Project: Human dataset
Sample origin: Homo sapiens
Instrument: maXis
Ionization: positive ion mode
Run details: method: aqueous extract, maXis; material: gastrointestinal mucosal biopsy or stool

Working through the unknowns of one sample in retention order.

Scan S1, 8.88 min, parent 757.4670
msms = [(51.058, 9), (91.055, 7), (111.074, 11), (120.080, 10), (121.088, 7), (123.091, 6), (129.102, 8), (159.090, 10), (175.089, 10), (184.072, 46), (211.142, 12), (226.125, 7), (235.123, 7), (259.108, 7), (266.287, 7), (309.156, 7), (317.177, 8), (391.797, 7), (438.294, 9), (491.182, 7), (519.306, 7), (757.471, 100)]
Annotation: Fragments with one fitting formula: 123.091 C7H11N2+, 91.055 C7H7+. Often a marker: 91.055 (benzyl or tropylium); isomers are possible.

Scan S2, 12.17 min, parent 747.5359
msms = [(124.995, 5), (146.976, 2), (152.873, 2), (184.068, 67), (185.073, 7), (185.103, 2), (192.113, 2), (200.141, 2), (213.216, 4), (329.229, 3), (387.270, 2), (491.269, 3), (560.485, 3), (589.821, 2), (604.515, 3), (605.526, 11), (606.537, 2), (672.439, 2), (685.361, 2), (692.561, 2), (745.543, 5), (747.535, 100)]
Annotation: Ion formula probably C43H76N2O6P+. This scan alone may not settle the call.

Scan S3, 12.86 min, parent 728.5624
msms = [(135.117, 5, "C10H15+"), (146.982, 6, "C4H4O4P+"), (149.130, 4), (184.072, 100, "C5H15NO4P+"), (185.074, 4), (200.152, 3), (337.268, 8), (338.280, 5), (339.285, 19), (392.286, 5), (393.305, 3), (523.549, 3), (542.485, 7), (543.489, 9), (544.501, 12), (666.484, 6, "C38H69NO6P+ (C3H10O lost)"), (667.483, 9), (668.492, 15), (669.491, 6), (725.545, 4), (726.566, 4), (728.573, 4)]
Annotation: Ion C41H79NO7P+, likely [M+H]+ of C41H78NO7P; structure open. This scan alone may not settle the call. Confidence 0.73.

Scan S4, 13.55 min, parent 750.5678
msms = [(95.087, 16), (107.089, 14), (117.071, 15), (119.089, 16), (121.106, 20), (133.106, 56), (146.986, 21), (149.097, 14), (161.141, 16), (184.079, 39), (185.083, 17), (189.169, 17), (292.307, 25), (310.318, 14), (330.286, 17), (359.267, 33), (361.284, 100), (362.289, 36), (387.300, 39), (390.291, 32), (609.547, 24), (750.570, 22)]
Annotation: Losses from the precursor: C2H8NO4P to 609.547. Fragments with one fitting formula: 117.071 C9H9+.

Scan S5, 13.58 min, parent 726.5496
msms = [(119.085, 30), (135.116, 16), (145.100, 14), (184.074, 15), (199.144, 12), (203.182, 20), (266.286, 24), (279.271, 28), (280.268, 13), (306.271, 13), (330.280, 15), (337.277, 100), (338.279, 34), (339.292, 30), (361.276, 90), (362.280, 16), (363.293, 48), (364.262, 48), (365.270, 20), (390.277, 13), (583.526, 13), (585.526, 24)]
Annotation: Losses from the precursor: C2H8NO4P to 585.526. Fragments with one fitting formula: 135.116 C10H15+, 119.085 C9H11+. Formula candidates: C41H76NO9+ 0.32.
